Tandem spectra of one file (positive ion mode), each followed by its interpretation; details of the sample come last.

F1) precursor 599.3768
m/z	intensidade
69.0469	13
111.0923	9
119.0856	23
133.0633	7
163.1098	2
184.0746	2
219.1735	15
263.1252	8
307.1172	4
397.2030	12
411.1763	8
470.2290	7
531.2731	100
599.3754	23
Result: Fragments with one fitting formula: 119.0856 C9H11+, 111.0923 C6H11N2+. tR 2.1 min.

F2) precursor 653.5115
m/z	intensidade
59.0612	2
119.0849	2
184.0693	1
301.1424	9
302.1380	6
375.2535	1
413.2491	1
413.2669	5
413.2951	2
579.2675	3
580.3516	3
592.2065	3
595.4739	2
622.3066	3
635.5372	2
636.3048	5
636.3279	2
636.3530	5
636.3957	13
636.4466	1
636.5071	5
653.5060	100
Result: Fragments with one fitting formula: 119.0849 C9H11+, 59.0612 C2H7N2+. tR 5.3 min.

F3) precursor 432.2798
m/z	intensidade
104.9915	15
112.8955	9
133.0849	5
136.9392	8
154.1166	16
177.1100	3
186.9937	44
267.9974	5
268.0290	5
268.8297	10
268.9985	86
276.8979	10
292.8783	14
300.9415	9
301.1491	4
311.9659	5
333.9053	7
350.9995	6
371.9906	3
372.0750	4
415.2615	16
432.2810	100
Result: Ion formula probably C18H42NO10+. This spectrum alone may not be enough to confirm it. Some main peaks are unassigned, so the spectrum may be mixed. tR 0.4 min.

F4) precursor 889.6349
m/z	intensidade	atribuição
442.3065	3
682.5183	3
711.5422	3
759.5730	100
802.5766	3
804.5361	5
805.5452	3
826.5047	2
826.5337	2
829.4707	3
829.5154	3
831.5518	5
831.5884	9
871.6194	38	C47H87N2O12+ (loss of H2O)
886.8150	2
Result: Ion formula probably C47H89N2O13+. Another ion of the same compound would help confirm this. tR 5.6 min.

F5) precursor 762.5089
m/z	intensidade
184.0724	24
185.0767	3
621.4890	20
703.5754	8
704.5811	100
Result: The ion is C43H73NO8P+. tR 5.8 min.

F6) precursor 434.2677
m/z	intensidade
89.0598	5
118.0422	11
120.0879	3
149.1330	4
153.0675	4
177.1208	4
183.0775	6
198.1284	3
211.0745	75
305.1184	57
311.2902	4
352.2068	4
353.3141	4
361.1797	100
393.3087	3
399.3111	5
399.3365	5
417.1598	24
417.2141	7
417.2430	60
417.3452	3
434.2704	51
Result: Fragments with one fitting formula: 89.0598 C4H9O2+. Ranked ion formulas (unconfirmed): C28H36NO3+ (score 0.38, explains 64%). tR 3.7 min.

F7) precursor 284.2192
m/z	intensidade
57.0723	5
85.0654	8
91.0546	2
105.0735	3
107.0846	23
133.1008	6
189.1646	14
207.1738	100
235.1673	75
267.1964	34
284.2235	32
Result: Unassigned. tR 1.0 min.

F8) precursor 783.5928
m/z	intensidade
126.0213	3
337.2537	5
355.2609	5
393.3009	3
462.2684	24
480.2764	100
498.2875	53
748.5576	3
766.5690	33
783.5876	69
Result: Likely formula C44H79NO7S ([M+NH4]+, ion C44H83N2O7S+). tR 4.5 min.

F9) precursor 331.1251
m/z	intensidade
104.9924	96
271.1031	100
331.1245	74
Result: Neutral losses: C2H4O2 to 271.1031. Ranked ion formulas (unconfirmed): C12H19N4O7+ (score 0.16, explains 85%). tR 0.5 min.

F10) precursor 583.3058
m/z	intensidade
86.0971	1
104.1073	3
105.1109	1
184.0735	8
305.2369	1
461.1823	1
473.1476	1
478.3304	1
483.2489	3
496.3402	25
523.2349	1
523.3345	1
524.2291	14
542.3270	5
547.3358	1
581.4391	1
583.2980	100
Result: Neutral losses: C3H9N to 524.2291. Ranked ion formulas (unconfirmed): C33H44KN4O3+ (score 0.59, explains 80%). The first would be C33H44N4O3 as [M+K]+. If C33H44KN4O3+: peaks explained: 524.2291 C30H35KN3O3+, 523.2349 C31H36KN2O3+, 483.2489 C28H36KN4O+, 184.0735 C7H15KNO2+, 104.1073 C5H14NO+. tR 1.4 min.

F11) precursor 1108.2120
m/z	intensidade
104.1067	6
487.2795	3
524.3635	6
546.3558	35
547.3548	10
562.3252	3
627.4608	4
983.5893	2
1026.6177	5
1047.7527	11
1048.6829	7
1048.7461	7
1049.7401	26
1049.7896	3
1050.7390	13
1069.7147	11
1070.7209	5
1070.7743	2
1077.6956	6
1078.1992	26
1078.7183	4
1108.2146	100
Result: Neutral losses: CH2O to 1078.1992. Fragments with one fitting formula: 104.1067 C5H14NO+. Possible markers: 104.1067 (choline). tR 2.4 min.

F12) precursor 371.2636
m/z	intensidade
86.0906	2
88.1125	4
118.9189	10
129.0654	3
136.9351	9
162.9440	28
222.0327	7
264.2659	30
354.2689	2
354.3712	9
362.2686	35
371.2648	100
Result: Fragments with one fitting formula: 129.0654 C5H9N2O2+, 88.1125 C5H14N+. tR 5.9 min.

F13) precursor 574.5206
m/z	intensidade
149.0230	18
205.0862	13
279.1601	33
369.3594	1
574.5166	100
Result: Ion formula probably C35H69NNaO3+. Another ion of the same compound would help confirm this. tR 7.4 min.

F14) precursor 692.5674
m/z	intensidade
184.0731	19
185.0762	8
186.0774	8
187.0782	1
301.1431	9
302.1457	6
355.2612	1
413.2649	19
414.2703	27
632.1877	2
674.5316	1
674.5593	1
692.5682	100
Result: Ranked ion formulas (unconfirmed): C37H79N3O6P+ (score 0.18, explains 92%). tR 5.5 min.

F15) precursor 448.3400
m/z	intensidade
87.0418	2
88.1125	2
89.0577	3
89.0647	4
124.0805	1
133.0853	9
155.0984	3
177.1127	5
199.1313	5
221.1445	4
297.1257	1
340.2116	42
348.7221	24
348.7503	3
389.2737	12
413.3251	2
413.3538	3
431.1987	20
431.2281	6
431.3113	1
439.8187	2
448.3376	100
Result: The ion is C25H47NNaO4+. Another ion of the same compound would help confirm this. tR 1.8 min.

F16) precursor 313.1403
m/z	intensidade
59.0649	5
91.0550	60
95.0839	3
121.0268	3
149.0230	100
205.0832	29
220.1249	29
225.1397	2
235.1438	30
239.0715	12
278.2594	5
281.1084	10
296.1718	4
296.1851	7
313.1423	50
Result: Fragments with one fitting formula: 91.0550 C7H7+. Possible markers: 91.0550 (benzyl or tropylium). Ranked ion formulas (unconfirmed): C14H21N2O6+ (score 0.29, explains 52%). tR 1.9 min.

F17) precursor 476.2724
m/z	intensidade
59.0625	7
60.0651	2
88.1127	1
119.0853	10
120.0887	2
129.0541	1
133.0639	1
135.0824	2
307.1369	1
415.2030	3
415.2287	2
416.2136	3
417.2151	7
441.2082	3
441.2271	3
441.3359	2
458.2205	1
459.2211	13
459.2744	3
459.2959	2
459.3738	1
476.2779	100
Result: Fragments with one fitting formula: 119.0853 C9H11+, 88.1127 C5H14N+. tR 0.8 min.

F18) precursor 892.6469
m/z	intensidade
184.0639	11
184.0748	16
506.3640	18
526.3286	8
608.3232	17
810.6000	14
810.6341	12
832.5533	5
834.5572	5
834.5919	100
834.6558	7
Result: Ion formula probably C48H92NO11S+. The selected precursor is its M+2 isotope peak. tR 6.8 min.

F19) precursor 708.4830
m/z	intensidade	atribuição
88.1107	1
178.1186	2
184.0731	19	C5H15NO4P+
317.1122	2
317.1201	1
318.1175	1
391.2863	1
413.2582	5
429.2365	10
430.2477	10	C22H39O6P+•
554.2639	2
592.1916	2
593.4998	4
593.5173	1
593.5305	1
648.3144	1
664.3813	1
691.5266	5
708.4769	100	C36H71NO10P+ precursor
Result: Probably PS 30:0, C36H70NO10P, as [M+H]+. tR 3.5 min.

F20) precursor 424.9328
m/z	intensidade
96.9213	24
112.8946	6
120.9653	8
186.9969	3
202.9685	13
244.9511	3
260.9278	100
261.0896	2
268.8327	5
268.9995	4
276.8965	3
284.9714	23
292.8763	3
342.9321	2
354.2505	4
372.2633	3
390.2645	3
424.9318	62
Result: Likely inorganic or metal-containing ion. tR 0.4 min.

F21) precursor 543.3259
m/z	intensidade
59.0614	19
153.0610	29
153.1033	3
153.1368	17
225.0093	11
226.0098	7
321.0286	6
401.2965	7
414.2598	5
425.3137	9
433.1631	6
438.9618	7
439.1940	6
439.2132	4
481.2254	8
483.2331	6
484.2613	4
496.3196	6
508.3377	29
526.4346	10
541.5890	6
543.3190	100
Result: Fragments with one fitting formula: 153.1033 C8H13N2O+, 59.0614 C2H7N2+. tR 3.4 min.

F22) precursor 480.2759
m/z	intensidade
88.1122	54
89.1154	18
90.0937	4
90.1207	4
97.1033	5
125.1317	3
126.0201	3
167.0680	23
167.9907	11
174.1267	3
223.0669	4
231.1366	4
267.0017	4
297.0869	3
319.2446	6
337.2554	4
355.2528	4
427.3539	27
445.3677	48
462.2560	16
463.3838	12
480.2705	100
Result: Fragments with one fitting formula: 125.1317 C9H17+, 88.1122 C5H14N+. tR 3.8 min.

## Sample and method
Study design: Male C57BL6 mice were fed control or high-fat diet, some given streptozotocin, and some switched back from high-fat to control chow (diet reversal). Plasma, sciatic nerve and dorsal root ganglia were collected at 16 or 24 weeks of age to study effects on neuropathy by lipidomics.
This injection: run type: pooled QC
Title: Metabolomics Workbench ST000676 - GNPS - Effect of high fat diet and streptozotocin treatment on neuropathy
